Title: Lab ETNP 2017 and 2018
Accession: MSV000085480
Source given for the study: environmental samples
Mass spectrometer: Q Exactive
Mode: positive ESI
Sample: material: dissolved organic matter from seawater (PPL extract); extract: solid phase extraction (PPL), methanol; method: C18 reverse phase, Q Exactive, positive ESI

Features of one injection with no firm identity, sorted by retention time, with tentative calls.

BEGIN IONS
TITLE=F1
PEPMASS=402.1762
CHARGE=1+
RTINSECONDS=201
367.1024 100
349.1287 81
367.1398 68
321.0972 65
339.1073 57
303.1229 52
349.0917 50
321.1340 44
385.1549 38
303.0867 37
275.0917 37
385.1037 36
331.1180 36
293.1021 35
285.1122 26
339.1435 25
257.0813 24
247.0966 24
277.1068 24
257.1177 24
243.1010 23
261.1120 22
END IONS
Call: C18H28NO9+; most likely C18H24O9 as [M+NH4]+. No structure assigned. (p = 0.98).
Peaks:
- m/z 367.1398 C18H23O8+ (loss of H2O + NH3)
- m/z 349.1287 C18H21O7+ (loss of 2 H2O + NH3)
- m/z 339.1435 C17H23O7+ (loss of CH5NO2)
- m/z 339.1073 C16H19O8+ (loss of C2H9NO)
- m/z 331.1180 C18H19O6+ (loss of H9NO3)
- m/z 321.1340 C17H21O6+ (loss of CH7NO3)
- m/z 321.0972 C16H17O7+ (loss of C2H11NO2)
- m/z 303.1229 C17H19O5+ (loss of CH9NO4)
- m/z 303.0867 C16H15O6+ (loss of C2H13NO3)
- m/z 293.1021 C15H17O6+ (loss of C3H11NO3)
- m/z 285.1122 C17H17O4+ (loss of CH11NO5)
- m/z 277.1068 C15H17O5+ (loss of C3H11NO4)
- m/z 275.0917 C15H15O5+ (loss of C3H13NO4)
- m/z 261.1120 C15H17O4+ (loss of C3H11NO5)
- m/z 257.1177 C16H17O3+ (loss of C2H11NO6)
- m/z 257.0813 C15H13O4+ (loss of C3H15NO5)
- m/z 243.1010 C15H15O3+ (loss of C3H13NO6)

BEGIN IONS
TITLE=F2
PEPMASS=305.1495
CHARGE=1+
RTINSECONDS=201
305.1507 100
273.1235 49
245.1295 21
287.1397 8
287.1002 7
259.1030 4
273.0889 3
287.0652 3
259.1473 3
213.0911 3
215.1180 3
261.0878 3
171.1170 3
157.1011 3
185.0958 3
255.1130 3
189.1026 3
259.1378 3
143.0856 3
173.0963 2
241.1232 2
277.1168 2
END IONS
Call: C16H21N2O4+; most likely C16H20N2O4 as [M+H]+. No structure assigned. A better scan would help confirm this. (p = 0.74).
Possible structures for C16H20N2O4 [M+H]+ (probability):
- Tomaymycin, CC=C1CC2C(OC)Nc3cc(O)c(OC)cc3C(=O)N2C1, p=31%
- CCC1C(=O)NC(C=C2NC(=O)C(CCC(=O)O)=C2C)=C1C, p=7%
- something else, p=62%
Peaks:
- m/z 305.1507 precursor
- m/z 287.1397 C16H19N2O3+ (loss of H2O)
- m/z 273.1235 C15H17N2O3+ (loss of CH4O)
- m/z 261.0878 C13H13N2O4+ (loss of C3H8)
- m/z 255.1130 C15H15N2O2+ (loss of CH6O2)
- m/z 245.1295 C14H17N2O2+ (loss of C2H4O2)
- m/z 215.1180 C13H15N2O+ (loss of C3H6O3)
- m/z 213.0911 C14H13O2+ (loss of C2H8N2O2)
- m/z 189.1026 C11H13N2O+ (loss of C5H8O3)
- m/z 185.0958 C13H13O+ (loss of C3H8N2O3)
- m/z 173.0963 C12H13O+ (loss of C4H8N2O3)
- m/z 171.1170 C13H15+ (loss of C3H6N2O4)
- m/z 157.1011 C12H13+ (loss of C4H8N2O4)
- m/z 143.0856 C11H11+ (loss of C5H10N2O4)

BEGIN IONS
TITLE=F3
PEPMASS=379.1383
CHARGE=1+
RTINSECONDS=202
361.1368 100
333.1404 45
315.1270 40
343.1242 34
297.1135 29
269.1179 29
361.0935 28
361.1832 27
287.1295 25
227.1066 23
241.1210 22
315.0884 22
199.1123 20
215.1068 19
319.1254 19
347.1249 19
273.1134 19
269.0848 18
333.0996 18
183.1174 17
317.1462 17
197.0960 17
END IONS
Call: Formula: undetermined. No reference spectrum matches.

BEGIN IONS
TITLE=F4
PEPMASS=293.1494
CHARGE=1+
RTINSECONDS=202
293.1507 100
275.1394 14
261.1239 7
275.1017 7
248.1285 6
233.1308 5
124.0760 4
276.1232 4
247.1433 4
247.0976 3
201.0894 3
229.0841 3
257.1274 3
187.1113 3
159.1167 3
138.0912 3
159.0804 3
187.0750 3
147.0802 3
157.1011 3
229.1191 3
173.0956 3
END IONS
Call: C15H21N2O4+; most likely C15H20N2O4 as [M+H]+. No structure assigned. (p = 0.73).
Possible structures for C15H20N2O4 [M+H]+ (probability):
- Bripiodionen, CC(C)C1OC(=C2C(=O)C(CC(N)=O)N=C2O)C=CC1C, p=6%
- Epiderstatin, CC1CC(C)C(O)=NC1=CC(=O)CC1CC(=O)N=C(O)C1, p=5%
- something else, p=89%
Peaks:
- m/z 293.1507 precursor
- m/z 276.1232 C15H18NO4+ (loss of NH3)
- m/z 275.1394 C15H19N2O3+ (loss of H2O)
- m/z 261.1239 C14H17N2O3+ (loss of CH4O)
- m/z 248.1285 C14H18NO3+ (loss of CH3NO)
- m/z 247.1433 C14H19N2O2+ (loss of CH2O2)
- m/z 247.0976 C14H15O4+ (loss of CH6N2)
- m/z 229.1191 C10H17N2O4+ (loss of C5H4)
- m/z 187.1113 C13H15O+ (loss of C2H6N2O3)
- m/z 187.0750 C12H11O2+ (loss of C3H10N2O2)
- m/z 173.0956 C12H13O+ (loss of C3H8N2O3)
- m/z 159.1167 C12H15+ (loss of C3H6N2O4)
- m/z 159.0804 C11H11O+ (loss of C4H10N2O3)
- m/z 157.1011 C12H13+ (loss of C3H8N2O4)
- m/z 147.0802 C10H11O+ (loss of C5H10N2O3)
- m/z 138.0912 C8H12NO+ (loss of C7H9NO3)
- m/z 124.0760 C7H10NO+ (loss of C8H11NO3)

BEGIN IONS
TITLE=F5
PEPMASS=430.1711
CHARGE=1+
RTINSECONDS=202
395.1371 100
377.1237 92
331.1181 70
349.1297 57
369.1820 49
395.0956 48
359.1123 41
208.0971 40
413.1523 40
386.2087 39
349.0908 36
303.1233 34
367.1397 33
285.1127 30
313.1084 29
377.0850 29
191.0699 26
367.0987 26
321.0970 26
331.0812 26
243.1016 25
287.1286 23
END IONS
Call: The ion is C19H28NO10+. (p = 1.00).
Peaks:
- m/z 377.1237 C19H21O8+ (loss of 2 H2O + NH3)
- m/z 367.1397 C18H23O8+ (loss of CH5NO2)
- m/z 359.1123 C19H19O7+ (loss of H9NO3)
- m/z 349.0908 C17H17O8+ (loss of C2H11NO2)
- m/z 331.1181 C18H19O6+ (loss of CH9NO4)
- m/z 331.0812 C17H15O7+ (loss of C2H13NO3)
- m/z 321.0970 C16H17O7+ (loss of C3H11NO3)
- m/z 303.1233 C17H19O5+ (loss of C2H9NO5)
- m/z 287.1286 C17H19O4+ (loss of C2H9NO6)
- m/z 285.1127 C17H17O4+ (loss of C2H11NO6)
- m/z 208.0971 C11H14NO3+
- m/z 191.0699 C11H11O3+

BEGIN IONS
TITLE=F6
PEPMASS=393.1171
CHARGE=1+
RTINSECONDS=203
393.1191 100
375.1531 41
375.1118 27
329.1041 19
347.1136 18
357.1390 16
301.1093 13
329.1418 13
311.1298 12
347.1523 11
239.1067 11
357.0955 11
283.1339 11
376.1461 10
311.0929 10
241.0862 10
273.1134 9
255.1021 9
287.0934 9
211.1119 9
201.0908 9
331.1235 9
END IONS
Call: Best ion formula, uncertain: C19H21O9+. This ion alone may not settle the call.

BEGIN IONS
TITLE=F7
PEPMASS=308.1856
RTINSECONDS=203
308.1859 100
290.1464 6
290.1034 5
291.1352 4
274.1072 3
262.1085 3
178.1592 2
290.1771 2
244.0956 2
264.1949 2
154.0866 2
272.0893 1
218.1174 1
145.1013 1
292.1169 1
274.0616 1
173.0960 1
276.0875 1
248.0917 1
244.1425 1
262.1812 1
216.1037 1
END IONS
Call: The ion is C17H26NO4+. A better scan would help confirm this.

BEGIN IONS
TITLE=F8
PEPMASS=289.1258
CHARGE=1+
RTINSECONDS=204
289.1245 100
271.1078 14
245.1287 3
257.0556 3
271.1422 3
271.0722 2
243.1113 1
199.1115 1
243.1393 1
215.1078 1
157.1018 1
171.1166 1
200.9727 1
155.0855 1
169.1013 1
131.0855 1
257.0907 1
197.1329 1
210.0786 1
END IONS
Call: The ion is C11H22NaO7+. This ion alone may not settle the call.
